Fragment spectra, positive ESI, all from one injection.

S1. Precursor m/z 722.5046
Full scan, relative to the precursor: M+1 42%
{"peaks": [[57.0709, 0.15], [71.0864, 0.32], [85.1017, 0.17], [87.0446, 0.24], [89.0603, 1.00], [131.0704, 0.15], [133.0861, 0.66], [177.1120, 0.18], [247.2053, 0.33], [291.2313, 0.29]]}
[M+NH4]+ of C37H68O12; a weak lead is CCCCCCCCCc1ccc(OCCOCCOCCOCCOCCOCCOCCOCCOCCOCCOCCO)cc1 or something close to it. Likely class: Phenol ethers. tR 317 s. Energy setting: 30.
Structure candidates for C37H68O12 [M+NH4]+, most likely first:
CCCCCCCCCc1ccc(OCCOCCOCCOCCOCCOCCOCCOCCOCCOCCOCCO)cc1, p=37%
CCCCCCC(C)(C)c1ccc(OCCOCCOCCOCCOCCOCCOCCOCCOCCOCCOCCO)cc1, p=11%
CCC(C)CCC(CC)c1ccc(OCCOCCOCCOCCOCCOCCOCCOCCOCCOCCOCCO)cc1, p=6%
none of these, p=46%
Peak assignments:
m/z 177.1120 C8H17O4+
m/z 133.0861 C6H13O3+
m/z 131.0704 C6H11O3+
m/z 89.0603 C4H9O2+
m/z 87.0446 C4H7O2+
m/z 85.1017 C6H13+
m/z 71.0864 C5H11+
m/z 57.0709 C4H9+

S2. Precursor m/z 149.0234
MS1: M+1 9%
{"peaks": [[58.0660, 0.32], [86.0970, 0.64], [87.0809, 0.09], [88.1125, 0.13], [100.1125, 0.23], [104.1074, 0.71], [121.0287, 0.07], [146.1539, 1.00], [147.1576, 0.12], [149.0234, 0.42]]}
Formula: undetermined. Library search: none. tR 318 s. Energy setting: 30.

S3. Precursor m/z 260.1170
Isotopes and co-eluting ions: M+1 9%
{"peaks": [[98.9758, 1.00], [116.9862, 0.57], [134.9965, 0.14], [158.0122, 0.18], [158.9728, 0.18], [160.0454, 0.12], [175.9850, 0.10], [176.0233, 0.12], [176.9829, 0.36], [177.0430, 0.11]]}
Likely calcium adduct ion: CaC10H22NO4+. This scan alone may not settle the call. tR 318 s. Energy setting: 30.

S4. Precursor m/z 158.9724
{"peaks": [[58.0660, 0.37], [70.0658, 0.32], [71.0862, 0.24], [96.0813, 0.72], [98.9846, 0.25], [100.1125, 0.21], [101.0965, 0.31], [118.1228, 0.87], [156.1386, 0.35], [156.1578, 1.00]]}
Formula: undetermined. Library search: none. The spectrum may be mixed. tR 318 s. Energy setting: 30.

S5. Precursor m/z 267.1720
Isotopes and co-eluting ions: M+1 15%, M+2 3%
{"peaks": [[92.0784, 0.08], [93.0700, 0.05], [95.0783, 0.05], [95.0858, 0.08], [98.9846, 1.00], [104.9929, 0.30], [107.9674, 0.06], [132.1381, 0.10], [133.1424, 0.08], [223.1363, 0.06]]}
Tentatively Tributyl phosphate, CCCCOP(=O)(OCCCC)OCCCC (C12H27O4P, [M+H]+). tR 318 s. Energy setting: 30.
Structure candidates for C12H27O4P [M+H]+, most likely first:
Tributyl phosphate, CCCCOP(=O)(OCCCC)OCCCC, p=64%
Triisobutyl phosphate, CC(C)COP(=O)(OCC(C)C)OCC(C)C, p=6%
none of these, p=30%
Peak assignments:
m/z 98.9846 H4O4P+ (C12H24 lost)
m/z 95.0858 C7H11+ (C5H17O4P lost)
m/z 93.0700 C7H9+ (C5H19O4P lost)

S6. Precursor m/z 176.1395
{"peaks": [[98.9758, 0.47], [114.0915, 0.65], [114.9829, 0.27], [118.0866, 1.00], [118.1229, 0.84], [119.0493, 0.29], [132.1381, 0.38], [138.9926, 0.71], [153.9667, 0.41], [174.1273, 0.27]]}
Fragments with one fitting formula: 118.1229 C6H16NO+, 118.0866 C5H12NO2+, 114.0915 C6H12NO+. Formula: undetermined. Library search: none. The spectrum may be mixed. tR 318 s. Energy setting: 30.

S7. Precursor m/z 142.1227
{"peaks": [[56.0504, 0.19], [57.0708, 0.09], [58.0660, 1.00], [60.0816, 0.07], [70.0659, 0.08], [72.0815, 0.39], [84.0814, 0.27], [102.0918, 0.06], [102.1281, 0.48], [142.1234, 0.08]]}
C8H16NO+; most likely C8H15NO as [M+H]+. No structure assigned. The spectrum may be mixed. tR 318 s. Energy setting: 30.
Peak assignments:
m/z 142.1234 precursor
m/z 102.0918 C5H12NO+ (C3H4 lost)
m/z 84.0814 C5H10N+ (C3H6O lost)
m/z 72.0815 C4H10N+ (C4H6O lost)
m/z 70.0659 C4H8N+ (C4H8O lost)
m/z 60.0816 C3H10N+ (C5H6O lost)
m/z 58.0660 C3H8N+ (C5H8O lost)
m/z 57.0708 C4H9+ (C4H7NO lost)
m/z 56.0504 C3H6N+ (C5H10O lost)

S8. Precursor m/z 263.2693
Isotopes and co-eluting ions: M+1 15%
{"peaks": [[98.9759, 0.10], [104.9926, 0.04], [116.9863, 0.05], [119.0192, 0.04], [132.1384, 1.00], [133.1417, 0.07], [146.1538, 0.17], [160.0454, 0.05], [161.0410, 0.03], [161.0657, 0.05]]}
C14H35N2O2+; most likely C7H17NO as [2M+H]+. No structure assigned. Likely class: Organonitrogen compounds. This ion alone may not settle the call. tR 319 s. Energy setting: 30.
Peak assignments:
m/z 146.1538 C8H20NO+ (C6H15NO lost)
m/z 132.1384 C7H18NO+ (C7H17NO lost)

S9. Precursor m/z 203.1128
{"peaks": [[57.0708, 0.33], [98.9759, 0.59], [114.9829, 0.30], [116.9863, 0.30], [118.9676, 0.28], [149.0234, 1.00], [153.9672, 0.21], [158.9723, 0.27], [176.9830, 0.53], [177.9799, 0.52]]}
Formula: undetermined. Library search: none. The spectrum may be mixed. tR 320 s. Energy setting: 30.

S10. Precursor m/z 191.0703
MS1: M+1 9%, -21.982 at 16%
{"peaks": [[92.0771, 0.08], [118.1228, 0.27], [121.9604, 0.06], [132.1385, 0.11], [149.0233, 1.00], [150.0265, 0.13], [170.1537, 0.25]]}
Neutral losses: C3H6 to 149.0233. Formula: undetermined. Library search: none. tR 320 s. Energy setting: 30.

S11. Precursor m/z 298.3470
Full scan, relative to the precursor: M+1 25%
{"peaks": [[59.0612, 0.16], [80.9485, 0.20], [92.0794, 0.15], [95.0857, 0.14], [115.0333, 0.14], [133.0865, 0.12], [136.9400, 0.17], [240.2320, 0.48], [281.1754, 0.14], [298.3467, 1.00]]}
Best ion formula, uncertain: C20H44N+. This scan alone may not settle the call. Much of the strong signal is not assigned to this ion. tR 320 s. Energy setting: 30.

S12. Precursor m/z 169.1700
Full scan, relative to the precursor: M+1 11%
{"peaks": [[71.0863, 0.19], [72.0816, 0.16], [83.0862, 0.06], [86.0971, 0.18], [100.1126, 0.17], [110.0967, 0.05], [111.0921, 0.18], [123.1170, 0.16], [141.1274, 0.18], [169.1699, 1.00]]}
Best ion formula, uncertain: C10H21N2+. tR 321 s. Energy setting: 30.
Peak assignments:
m/z 169.1699 precursor
m/z 123.1170 C9H15+ (CH6N2 lost)
m/z 111.0921 C6H11N2+ (C4H10 lost)
m/z 110.0967 C7H12N+ (C3H9N lost)
m/z 100.1126 C6H14N+ (C4H7N lost)
m/z 86.0971 C5H12N+ (C5H9N lost)
m/z 83.0862 C6H11+ (C4H10N2 lost)
m/z 72.0816 C4H10N+ (C6H11N lost)
m/z 71.0863 C5H11+ (C5H10N2 lost)

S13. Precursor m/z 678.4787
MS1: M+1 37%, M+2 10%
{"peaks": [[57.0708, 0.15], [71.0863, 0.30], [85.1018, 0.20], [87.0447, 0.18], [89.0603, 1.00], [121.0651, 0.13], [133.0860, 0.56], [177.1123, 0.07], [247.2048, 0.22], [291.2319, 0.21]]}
[M+NH4]+ of C35H64O11; a weak lead is CC(C)CCCCCCc1ccc(OCCOCCOCCOCCOCCOCCOCCOCCOCCOCCO)cc1 or something close to it. Likely class: Phenol ethers. tR 321 s. Energy setting: 30.
Structure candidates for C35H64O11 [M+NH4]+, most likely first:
CCCCCCCCCc1ccc(OCCOCCOCCOCCOCCOCCOCCOCCOCCOCCO)cc1, p=29%
CCCCCCC(C)(C)c1ccc(OCCOCCOCCOCCOCCOCCOCCOCCOCCOCCO)cc1, p=14%
CC(C)C(C)CC(C)(C)c1ccc(OCCOCCOCCOCCOCCOCCOCCOCCOCCOCCO)cc1, p=6%
CC(C)CCCCCCc1ccc(OCCOCCOCCOCCOCCOCCOCCOCCOCCOCCO)cc1, p=3%
none of these, p=48%
Peak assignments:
m/z 177.1123 C8H17O4+
m/z 133.0860 C6H13O3+
m/z 121.0651 C8H9O+
m/z 89.0603 C4H9O2+
m/z 87.0447 C4H7O2+
m/z 85.1018 C6H13+
m/z 71.0863 C5H11+
m/z 57.0708 C4H9+

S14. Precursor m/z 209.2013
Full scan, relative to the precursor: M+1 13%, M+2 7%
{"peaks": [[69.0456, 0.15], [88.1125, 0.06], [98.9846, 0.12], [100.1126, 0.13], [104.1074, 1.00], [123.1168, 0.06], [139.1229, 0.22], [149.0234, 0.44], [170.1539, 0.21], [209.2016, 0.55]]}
Best ion formula, uncertain: C13H25N2+. This spectrum alone may not be enough to confirm it. Much of the strong signal is not assigned to this ion. tR 321 s. Energy setting: 30.

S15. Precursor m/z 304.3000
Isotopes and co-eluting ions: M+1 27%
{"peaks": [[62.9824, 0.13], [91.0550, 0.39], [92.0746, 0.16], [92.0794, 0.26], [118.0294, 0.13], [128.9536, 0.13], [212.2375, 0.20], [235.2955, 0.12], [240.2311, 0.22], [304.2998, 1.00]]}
Best ion formula, uncertain: C21H38N+. tR 321 s. Energy setting: 30.

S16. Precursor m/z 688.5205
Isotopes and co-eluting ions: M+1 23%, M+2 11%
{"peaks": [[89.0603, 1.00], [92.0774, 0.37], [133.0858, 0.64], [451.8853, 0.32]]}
C34H74NO12+; most likely C34H70O12 as [M+NH4]+. No structure assigned. tR 321 s. Energy setting: 30.
Peak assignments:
m/z 133.0858 C6H13O3+
m/z 89.0603 C4H9O2+

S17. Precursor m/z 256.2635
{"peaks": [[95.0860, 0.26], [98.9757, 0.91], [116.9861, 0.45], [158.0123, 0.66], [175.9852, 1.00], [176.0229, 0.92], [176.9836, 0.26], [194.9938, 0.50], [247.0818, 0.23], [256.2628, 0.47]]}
Composition C16H34NO+; not identified further. This ion alone may not settle the call. Much of the strong signal is not assigned to this ion. The spectrum may be mixed. tR 321 s. Energy setting: 30.

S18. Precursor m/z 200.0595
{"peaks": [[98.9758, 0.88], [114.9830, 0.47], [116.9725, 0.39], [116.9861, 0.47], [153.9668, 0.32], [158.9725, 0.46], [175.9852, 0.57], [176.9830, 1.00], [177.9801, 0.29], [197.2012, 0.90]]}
Formula: undetermined. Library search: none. The spectrum may be mixed. tR 322 s. Energy setting: 30.

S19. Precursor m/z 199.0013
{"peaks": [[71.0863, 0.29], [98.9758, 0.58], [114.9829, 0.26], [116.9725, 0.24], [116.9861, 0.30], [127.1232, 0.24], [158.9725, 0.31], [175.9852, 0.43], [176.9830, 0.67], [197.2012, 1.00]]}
Formula: undetermined. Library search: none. The spectrum may be mixed. tR 322 s. Energy setting: 30.

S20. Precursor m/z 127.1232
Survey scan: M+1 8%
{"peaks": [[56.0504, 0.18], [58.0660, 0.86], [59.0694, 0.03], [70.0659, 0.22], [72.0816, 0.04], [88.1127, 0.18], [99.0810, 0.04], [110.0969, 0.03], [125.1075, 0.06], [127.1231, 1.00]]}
C7H15N2+; most likely C7H14N2 as [M+H]+. No structure assigned. tR 323 s. Energy setting: 30.
Peak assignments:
m/z 127.1231 precursor
m/z 88.1127 C5H14N+ (C2HN lost)
m/z 72.0816 C4H10N+ (C3H5N lost)
m/z 70.0659 C4H8N+ (C3H7N lost)
m/z 58.0660 C3H8N+ (C4H7N lost)
m/z 56.0504 C3H6N+ (C4H9N lost)

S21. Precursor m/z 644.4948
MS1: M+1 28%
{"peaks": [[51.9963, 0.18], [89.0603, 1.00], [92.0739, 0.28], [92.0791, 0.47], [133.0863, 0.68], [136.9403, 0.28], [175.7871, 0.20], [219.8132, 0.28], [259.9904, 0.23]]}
[M+NH4]+ of C32H66O11; a weak lead is CCCCCCCCCCCCOCCOCCOCCOCCOCCOCCOCCOCCOCCOCCO or something close to it. Much of the strong signal is not assigned to this ion. tR 323 s. Energy setting: 30.

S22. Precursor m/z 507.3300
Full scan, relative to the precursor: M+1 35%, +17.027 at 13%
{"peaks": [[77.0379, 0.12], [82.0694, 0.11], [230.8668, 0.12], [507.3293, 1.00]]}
Composition C27H48NaO7+; not identified further. This ion alone may not settle the call. tR 323 s. Energy setting: 30.

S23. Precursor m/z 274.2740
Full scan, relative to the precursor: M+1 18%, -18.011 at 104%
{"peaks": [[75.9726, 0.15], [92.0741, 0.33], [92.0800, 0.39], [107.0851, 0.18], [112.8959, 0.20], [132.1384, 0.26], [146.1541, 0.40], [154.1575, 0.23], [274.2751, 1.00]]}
Composition C16H36NO2+; not identified further. This scan alone may not settle the call. tR 323 s. Energy setting: 30.

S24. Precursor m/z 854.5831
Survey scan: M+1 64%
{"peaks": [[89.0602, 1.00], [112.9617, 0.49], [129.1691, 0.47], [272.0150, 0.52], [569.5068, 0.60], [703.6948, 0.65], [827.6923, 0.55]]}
Best ion formula, uncertain: C43H84NO15+. This scan alone may not settle the call. Much of the strong signal is not assigned to this ion. tR 323 s. Energy setting: 30.

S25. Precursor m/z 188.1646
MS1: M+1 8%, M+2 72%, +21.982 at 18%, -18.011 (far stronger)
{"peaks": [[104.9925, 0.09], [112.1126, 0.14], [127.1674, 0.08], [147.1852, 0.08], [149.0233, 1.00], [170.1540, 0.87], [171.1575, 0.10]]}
Composition C10H22NO2+; not identified further. Much of the strong signal is not assigned to this ion. tR 324 s. Energy setting: 30.

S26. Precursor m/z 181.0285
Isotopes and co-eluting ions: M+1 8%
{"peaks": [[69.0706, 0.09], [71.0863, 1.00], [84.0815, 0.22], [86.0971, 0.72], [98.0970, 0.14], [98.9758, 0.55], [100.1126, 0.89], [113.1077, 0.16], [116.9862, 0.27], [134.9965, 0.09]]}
Fragments with one fitting formula: 69.0706 C5H9+. Formula: undetermined. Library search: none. tR 324 s. Energy setting: 30.

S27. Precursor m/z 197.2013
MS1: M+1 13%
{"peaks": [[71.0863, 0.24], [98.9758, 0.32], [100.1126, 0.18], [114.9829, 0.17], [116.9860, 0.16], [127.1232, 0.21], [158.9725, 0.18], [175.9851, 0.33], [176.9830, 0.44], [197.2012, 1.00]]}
Best ion formula, uncertain: C12H25N2+. This spectrum alone may not be enough to confirm it. tR 325 s. Energy setting: 30.

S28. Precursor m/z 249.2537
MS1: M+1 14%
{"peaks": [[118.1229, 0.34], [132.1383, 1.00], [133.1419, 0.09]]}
Fragments with one fitting formula: 132.1383 C7H18NO+, 118.1229 C6H16NO+. Formula: undetermined. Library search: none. tR 325 s. Energy setting: 30.

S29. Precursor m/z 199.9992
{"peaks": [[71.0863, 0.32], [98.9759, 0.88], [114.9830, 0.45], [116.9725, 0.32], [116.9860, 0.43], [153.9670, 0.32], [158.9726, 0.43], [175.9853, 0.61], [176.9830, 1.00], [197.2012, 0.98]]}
Reads as inorganic or metal-containing ion. The spectrum may be mixed. tR 325 s. Energy setting: 30.

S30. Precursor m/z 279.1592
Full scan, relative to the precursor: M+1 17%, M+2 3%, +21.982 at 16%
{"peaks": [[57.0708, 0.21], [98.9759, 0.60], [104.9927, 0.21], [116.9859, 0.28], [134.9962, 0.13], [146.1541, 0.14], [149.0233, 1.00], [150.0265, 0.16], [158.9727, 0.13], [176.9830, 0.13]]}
Best ion formula, uncertain: C16H23O4+. This spectrum alone may not be enough to confirm it. Much of the strong signal is not assigned to this ion. tR 325 s. Energy setting: 30.

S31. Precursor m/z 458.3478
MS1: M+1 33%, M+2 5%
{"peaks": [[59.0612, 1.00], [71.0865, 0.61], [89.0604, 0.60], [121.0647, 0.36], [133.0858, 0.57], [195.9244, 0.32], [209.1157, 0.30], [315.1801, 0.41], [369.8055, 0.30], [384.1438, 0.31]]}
Best ion formula, uncertain: C25H48NO6+. tR 326 s. Energy setting: 30.

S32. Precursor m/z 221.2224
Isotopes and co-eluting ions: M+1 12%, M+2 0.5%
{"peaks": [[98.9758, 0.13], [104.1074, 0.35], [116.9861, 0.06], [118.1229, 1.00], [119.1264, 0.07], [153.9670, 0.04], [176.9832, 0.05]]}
Fragments with one fitting formula: 118.1229 C6H16NO+, 104.1074 C5H14NO+. Commonly read as 104.1074 (choline), though other structures fit. Formula: undetermined. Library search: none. tR 327 s. Energy setting: 30.

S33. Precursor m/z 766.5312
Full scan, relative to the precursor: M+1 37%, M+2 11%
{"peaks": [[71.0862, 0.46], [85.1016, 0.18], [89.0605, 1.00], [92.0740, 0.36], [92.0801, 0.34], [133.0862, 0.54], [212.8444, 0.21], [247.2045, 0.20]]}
C39H76NO13+; most likely C39H72O13 as [M+NH4]+. No structure assigned. This scan alone may not settle the call. tR 327 s. Energy setting: 30.
Structure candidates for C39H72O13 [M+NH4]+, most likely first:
CCCCCCCCCc1ccc(OCCOCCOCCOCCOCCOCCOCCOCCOCCOCCOCCOCCO)cc1, p=36%
none of these, p=64%
Peak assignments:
m/z 133.0862 C6H13O3+
m/z 89.0605 C4H9O2+
m/z 85.1016 C6H13+
m/z 71.0862 C5H11+

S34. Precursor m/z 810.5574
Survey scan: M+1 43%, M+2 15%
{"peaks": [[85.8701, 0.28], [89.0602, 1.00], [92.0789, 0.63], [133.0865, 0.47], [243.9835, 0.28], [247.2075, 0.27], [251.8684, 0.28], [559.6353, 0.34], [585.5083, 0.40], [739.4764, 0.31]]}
Composition C41H80NO14+; not identified further. This scan alone may not settle the call. tR 327 s. Energy setting: 30.

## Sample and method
Organism or sample type: Homo sapiens
Acquired on: Thermo Q Exactive Orbitrap
Study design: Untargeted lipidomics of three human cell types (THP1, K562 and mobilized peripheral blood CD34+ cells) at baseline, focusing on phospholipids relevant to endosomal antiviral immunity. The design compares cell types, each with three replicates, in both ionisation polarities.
Material: cultured cells
Strain: mobilized peripheral blood CD34+ cells
Sample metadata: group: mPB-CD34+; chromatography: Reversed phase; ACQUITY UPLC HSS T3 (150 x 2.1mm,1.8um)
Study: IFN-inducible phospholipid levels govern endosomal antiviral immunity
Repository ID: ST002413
